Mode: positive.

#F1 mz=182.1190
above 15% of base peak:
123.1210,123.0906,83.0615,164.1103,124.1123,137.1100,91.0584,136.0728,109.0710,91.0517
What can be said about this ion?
Tentative composition C10H16NO2+. Some main peaks are unassigned, so the spectrum may be mixed. RT = 2.2 min

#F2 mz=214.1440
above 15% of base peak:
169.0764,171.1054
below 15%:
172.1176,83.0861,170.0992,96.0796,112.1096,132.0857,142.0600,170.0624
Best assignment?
Tentative composition C11H20NO3+. This spectrum alone may not be enough to confirm it. Some main peaks are unassigned, so the spectrum may be mixed. RT = 2.9 min

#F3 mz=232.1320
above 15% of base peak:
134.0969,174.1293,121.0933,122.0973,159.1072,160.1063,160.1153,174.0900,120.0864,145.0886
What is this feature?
Tentative composition C14H18NO2+. Some main peaks are unassigned, so the spectrum may be mixed. RT = 3.1 min

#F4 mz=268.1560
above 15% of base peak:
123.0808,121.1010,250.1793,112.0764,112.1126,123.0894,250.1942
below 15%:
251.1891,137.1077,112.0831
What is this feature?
Tentative composition C14H22NO4+. RT = 3.4 min.
Annotated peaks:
  m/z 112.0764 C6H10NO+ loss of C8H12O3
  m/z 112.1126 C7H14N+ loss of C7H8O4
  m/z 121.1010 C9H13+ loss of C5H9NO4
  m/z 123.0808 C8H11O+ loss of C6H11NO3

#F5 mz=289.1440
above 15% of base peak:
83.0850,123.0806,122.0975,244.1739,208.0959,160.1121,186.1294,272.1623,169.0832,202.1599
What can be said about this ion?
Tentative composition C17H21O4+. Some main peaks are unassigned, so the spectrum may be mixed. RT = 3.5 min

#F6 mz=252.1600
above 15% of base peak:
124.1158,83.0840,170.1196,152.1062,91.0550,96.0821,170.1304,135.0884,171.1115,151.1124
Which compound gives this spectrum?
Tentative composition C14H22NO3+. RT = 3.7 min.
Annotated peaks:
  m/z 83.0840 C6H11+ loss of C8H11NO3
  m/z 91.0550 C7H7+ loss of C7H15NO3
  m/z 96.0821 C6H10N+ loss of C8H12O3
  m/z 151.1124 C10H15O+ loss of C4H7NO2
  m/z 152.1062 C9H14NO+ loss of C5H8O2

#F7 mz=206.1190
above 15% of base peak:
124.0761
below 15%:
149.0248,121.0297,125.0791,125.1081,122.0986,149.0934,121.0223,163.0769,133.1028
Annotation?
Tentative composition C12H16NO2+. RT = 4.3 min.
Annotated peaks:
  m/z 121.0297 C7H5O2+ loss of C5H11N
  m/z 124.0761 C7H10NO+ loss of C5H6O

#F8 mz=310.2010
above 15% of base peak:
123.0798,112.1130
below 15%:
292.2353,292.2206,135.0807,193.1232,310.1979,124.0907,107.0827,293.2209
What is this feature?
Tentative composition C17H28NO4+. A better scan would help confirm this. RT = 4.4 min.
Annotated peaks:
  m/z 112.1130 C7H14N+ loss of C10H14O4
  m/z 123.0798 C8H11O+ loss of C9H17NO3
  m/z 135.0807 C9H11O+ loss of C8H17NO3
  m/z 193.1232 C12H17O2+ loss of C5H11NO2
  m/z 310.1979 C17H28NO4+ precursor

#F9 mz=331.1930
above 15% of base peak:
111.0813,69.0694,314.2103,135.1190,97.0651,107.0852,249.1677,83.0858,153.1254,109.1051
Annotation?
Tentative composition C20H27O4+. Some main peaks are unassigned, so the spectrum may be mixed. RT = 4.9 min

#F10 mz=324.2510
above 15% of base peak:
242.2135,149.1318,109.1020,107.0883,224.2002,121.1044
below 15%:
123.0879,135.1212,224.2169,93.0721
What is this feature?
Tentative composition C19H34NO3+. RT = 6.2 min.
Annotated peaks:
  m/z 109.1020 C8H13+
  m/z 149.1318 C11H17+ loss of C8H17NO3
  m/z 224.2002 C14H26NO+ loss of C5H8O2
  m/z 242.2135 C14H28NO2+ loss of C5H6O

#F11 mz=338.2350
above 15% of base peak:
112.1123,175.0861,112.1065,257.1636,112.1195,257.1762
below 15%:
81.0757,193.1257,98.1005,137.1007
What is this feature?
Tentative composition C19H32NO4+. A better scan would help confirm this. RT = 6.4 min

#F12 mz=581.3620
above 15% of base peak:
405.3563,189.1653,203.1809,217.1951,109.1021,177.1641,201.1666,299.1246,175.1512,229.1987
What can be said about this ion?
Tentative composition C31H53N2O6S+. RT = 7.3 min.
Annotated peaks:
  m/z 109.1021 C8H13+
  m/z 175.1512 C10H23S+
  m/z 177.1641 C13H21+
  m/z 189.1653 C14H21+
  m/z 201.1666 C12H25S+
  m/z 217.1951 C16H25+
  m/z 229.1987 C14H29S+

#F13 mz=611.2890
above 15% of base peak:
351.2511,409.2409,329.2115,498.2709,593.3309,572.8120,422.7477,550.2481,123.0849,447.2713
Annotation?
Tentative composition C32H43N4O6S+. This ion alone may not settle the call. RT = 7.7 min

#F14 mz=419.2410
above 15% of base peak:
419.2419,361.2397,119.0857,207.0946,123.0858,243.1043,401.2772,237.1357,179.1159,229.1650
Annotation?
Tentative composition C22H36NaO6+. This spectrum alone may not be enough to confirm it. RT = 9.1 min

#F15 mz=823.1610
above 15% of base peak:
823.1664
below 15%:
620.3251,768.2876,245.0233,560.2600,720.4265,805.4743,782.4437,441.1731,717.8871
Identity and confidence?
Tentative composition C41H36KO16+. This ion alone may not settle the call. RT = 9.2 min

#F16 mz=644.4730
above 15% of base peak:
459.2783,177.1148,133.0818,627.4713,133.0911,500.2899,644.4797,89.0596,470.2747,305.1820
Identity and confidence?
Tentative composition C35H66NO9+. A better scan would help confirm this. RT = 10.1 min

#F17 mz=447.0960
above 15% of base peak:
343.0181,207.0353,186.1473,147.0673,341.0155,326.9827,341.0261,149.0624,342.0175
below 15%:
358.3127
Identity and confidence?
Likely siloxane background ion. A better scan would help confirm this. RT = 11.0 min

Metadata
Source given for the study: cover crops
Preparation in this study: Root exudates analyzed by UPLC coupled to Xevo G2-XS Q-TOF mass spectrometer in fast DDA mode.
Material: root exudate
Project: CoverCrop RootExudates LCMS/MS DDA
